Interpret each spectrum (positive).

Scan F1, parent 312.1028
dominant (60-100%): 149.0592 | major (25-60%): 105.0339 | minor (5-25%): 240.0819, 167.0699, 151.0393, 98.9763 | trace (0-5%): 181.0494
Candidate ion formulas, none certain: C13H18N3O4S+, score 0.26. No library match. Observed at 3.3 min.

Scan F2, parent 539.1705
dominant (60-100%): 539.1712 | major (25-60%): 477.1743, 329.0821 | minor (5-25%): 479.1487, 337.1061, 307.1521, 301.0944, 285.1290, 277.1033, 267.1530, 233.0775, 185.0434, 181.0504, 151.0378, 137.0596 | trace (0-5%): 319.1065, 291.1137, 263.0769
Neutral losses: C2H4O2 to 479.1487. Candidate ion formulas, none certain: C18H32N2NaO15+, score 0.09. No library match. Observed at 3.5 min.

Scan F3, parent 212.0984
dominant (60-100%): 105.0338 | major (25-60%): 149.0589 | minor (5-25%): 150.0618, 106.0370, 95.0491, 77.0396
[M+H]+ of C11H14O4; best candidate, uncertain: 2-(2-Hydroxyethoxy)ethyl benzoate, O=C(OCCOCCO)c1ccccc1. What was isolated is the M+1 isotope of that ion. Observed at 3.8 min.

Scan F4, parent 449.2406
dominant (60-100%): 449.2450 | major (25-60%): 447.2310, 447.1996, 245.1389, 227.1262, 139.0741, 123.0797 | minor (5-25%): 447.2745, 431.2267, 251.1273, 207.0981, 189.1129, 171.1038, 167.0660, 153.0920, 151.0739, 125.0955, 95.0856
Neutral losses: H2O to 431.2267. Candidate ion formulas, none certain: C22H33N4O6+, score 0.12. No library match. Observed at 4.3 min.

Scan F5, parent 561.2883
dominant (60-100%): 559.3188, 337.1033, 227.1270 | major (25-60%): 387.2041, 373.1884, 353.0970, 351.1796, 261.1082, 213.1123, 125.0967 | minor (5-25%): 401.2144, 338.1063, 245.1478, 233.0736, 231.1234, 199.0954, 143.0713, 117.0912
Ion formula probably C27H45O12+. Observed at 5.3 min.
Peak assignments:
  401.2144 C20H33O8+ (C7H12O4 lost)
  387.2041 C19H31O8+ (C8H14O4 lost)
  373.1884 C18H29O8+ (C9H16O4 lost)
  351.1796 C19H27O6+
  231.1234 C11H19O5+
  227.1270 C12H19O4+
  213.1123 C11H17O4+
  199.0954 C10H15O4+
  143.0713 C7H11O3+
  125.0967 C8H13O+
  117.0912 C6H13O2+

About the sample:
Species: Homo sapiens
MS platform: maXis
Preparation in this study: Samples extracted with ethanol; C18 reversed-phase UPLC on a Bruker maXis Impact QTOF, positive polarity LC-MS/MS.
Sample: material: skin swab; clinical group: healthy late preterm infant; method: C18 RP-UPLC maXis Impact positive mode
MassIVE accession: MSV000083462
